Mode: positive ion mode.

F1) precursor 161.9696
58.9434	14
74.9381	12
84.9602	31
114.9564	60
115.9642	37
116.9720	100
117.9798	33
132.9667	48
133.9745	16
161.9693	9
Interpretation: Likely inorganic or metal-containing ion. Observed at 0.7 min.

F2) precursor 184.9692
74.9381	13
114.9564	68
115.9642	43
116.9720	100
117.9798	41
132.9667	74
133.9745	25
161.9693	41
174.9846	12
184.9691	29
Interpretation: Likely inorganic or metal-containing ion. Observed at 0.7 min.

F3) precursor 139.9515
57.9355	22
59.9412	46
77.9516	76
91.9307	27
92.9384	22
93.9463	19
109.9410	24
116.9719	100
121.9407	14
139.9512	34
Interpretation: Likely inorganic or metal-containing ion. Observed at 0.7 min.

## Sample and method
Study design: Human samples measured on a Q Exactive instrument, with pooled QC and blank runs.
Run type: blank
Method: Q Exactive
Title: data grenoble-08-06-2020-blabla
Tags: chu
MassIVE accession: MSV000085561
